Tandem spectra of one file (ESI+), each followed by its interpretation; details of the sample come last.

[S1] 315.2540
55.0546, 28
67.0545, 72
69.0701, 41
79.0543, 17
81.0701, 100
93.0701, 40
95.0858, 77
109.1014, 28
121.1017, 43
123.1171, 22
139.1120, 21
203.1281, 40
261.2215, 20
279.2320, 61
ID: Tentatively the lipid FA 18:1;O2 (C18H34O4, [M+H]+). It comes off at 7.1 min.
Annotated peaks: m/z 55.0546 C4H7+; m/z 67.0545 C5H7+; m/z 69.0701 C5H9+; m/z 79.0543 C6H7+; m/z 81.0701 C6H9+; m/z 93.0701 C7H9+; m/z 95.0858 C7H11+; m/z 109.1014 C8H13+; m/z 121.1017 C9H13+ (C9H22O4 lost); m/z 123.1171 C9H15+ (C9H20O4 lost); m/z 139.1120 C9H15O+ (C9H20O3 lost); m/z 203.1281 C10H19O4+ (C8H16 lost); m/z 261.2215 C18H29O+ (3 H2O lost); m/z 279.2320 C18H31O2+ (2 H2O lost)

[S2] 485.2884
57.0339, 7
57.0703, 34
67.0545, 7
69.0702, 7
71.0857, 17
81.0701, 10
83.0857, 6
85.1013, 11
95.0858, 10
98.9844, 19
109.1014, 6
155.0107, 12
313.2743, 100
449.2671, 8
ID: Tentatively the lipid LPG 16:0 (C22H45O9P, [M+H]+). It comes off at 7.1 min.
Annotated peaks: m/z 57.0339 C3H5O+; m/z 57.0703 C4H9+; m/z 67.0545 C5H7+; m/z 69.0702 C5H9+; m/z 71.0857 C5H11+; m/z 81.0701 C6H9+; m/z 83.0857 C6H11+; m/z 85.1013 C6H13+; m/z 95.0858 C7H11+; m/z 98.9844 H4O4P+; m/z 109.1014 C8H13+; m/z 155.0107 C3H8O5P+; m/z 313.2743 C19H37O3+ (C3H9O6P lost); m/z 449.2671 C22H42O7P+ (2 H2O lost)

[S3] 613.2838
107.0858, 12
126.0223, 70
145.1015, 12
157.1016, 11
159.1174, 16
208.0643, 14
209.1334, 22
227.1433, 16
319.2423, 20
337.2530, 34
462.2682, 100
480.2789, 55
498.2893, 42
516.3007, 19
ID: The ion is C26H49N2O10S2+. Class: Steroids and steroid derivatives. It comes off at 7.1 min.
Annotated peaks: m/z 107.0858 C8H11+; m/z 126.0223 C2H8NO3S+; m/z 145.1015 C11H13+; m/z 157.1016 C12H13+; m/z 159.1174 C12H15+; m/z 208.0643 C7H14NO4S+; m/z 209.1334 C16H17+; m/z 227.1433 C16H19O+; m/z 516.3007 C26H46NO7S+ (H3NO3S lost)

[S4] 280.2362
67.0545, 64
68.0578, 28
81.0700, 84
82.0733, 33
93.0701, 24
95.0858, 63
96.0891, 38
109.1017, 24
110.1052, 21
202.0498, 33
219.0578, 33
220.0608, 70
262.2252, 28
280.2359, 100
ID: The ion is C18H31O2+. Class: Fatty Acyls. What was isolated is the M+1 isotope of that ion. It comes off at 7.1 min.

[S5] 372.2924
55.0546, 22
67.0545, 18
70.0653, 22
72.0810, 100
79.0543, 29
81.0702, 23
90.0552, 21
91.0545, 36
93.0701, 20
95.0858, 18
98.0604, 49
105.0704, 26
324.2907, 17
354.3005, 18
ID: Ion formula probably C24H38NO2+. It comes off at 7.1 min.
Annotated peaks: m/z 55.0546 C4H7+; m/z 67.0545 C5H7+; m/z 70.0653 C4H8N+; m/z 72.0810 C4H10N+; m/z 79.0543 C6H7+; m/z 81.0702 C6H9+; m/z 90.0552 C3H8NO2+; m/z 91.0545 C7H7+; m/z 93.0701 C7H9+; m/z 95.0858 C7H11+; m/z 98.0604 C5H8NO+; m/z 105.0704 C8H9+

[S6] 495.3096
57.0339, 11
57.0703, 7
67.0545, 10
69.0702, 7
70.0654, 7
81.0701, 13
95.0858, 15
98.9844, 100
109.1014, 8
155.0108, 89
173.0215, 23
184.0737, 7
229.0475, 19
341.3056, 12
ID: Ion C24H48O8P+, likely [M+H]+ of C24H47O8P; structure open. Class: Glycerophospholipids. It comes off at 7.1 min.
Annotated peaks: m/z 57.0339 C3H5O+; m/z 57.0703 C4H9+; m/z 67.0545 C5H7+; m/z 69.0702 C5H9+; m/z 81.0701 C6H9+; m/z 95.0858 C7H11+; m/z 98.9844 H4O4P+; m/z 109.1014 C8H13+; m/z 155.0108 C3H8O5P+; m/z 173.0215 C3H10O6P+; m/z 229.0475 C6H14O7P+; m/z 341.3056 C21H41O3+ (C3H7O5P lost)

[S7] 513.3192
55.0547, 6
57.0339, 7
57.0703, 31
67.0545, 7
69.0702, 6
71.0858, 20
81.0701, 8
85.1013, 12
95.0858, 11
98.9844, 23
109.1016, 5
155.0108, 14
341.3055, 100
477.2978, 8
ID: Probably LPG 18:0, C24H49O9P, as [M+H]+. It comes off at 7.1 min.
Annotated peaks: m/z 55.0547 C4H7+; m/z 57.0339 C3H5O+; m/z 57.0703 C4H9+; m/z 67.0545 C5H7+; m/z 69.0702 C5H9+; m/z 71.0858 C5H11+; m/z 81.0701 C6H9+; m/z 85.1013 C6H13+; m/z 95.0858 C7H11+; m/z 98.9844 H4O4P+; m/z 109.1016 C8H13+; m/z 155.0108 C3H8O5P+; m/z 341.3055 C21H41O3+ (C3H9O6P lost); m/z 477.2978 C24H46O7P+ (2 H2O lost)

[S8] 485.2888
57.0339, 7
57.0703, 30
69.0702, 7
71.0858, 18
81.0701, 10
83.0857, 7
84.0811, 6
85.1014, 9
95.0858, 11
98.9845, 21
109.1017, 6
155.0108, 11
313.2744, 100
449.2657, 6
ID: Tentatively the lipid LPG 16:0 (C22H45O9P, [M+H]+). It comes off at 7.1 min.
Annotated peaks: m/z 57.0339 C3H5O+; m/z 57.0703 C4H9+; m/z 69.0702 C5H9+; m/z 71.0858 C5H11+; m/z 81.0701 C6H9+; m/z 83.0857 C6H11+; m/z 85.1014 C6H13+; m/z 95.0858 C7H11+; m/z 98.9845 H4O4P+; m/z 109.1017 C8H13+; m/z 155.0108 C3H8O5P+; m/z 313.2744 C19H37O3+ (C3H9O6P lost); m/z 449.2657 C22H42O7P+ (2 H2O lost)

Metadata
Species: Mus musculus
MS platform: Q Exactive
Study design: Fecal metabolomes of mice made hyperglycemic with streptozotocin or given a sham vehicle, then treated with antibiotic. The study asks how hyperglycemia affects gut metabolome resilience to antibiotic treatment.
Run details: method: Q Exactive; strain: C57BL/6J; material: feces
Project: Hyperglycemic Gut Antibiotic Resilience
Keywords: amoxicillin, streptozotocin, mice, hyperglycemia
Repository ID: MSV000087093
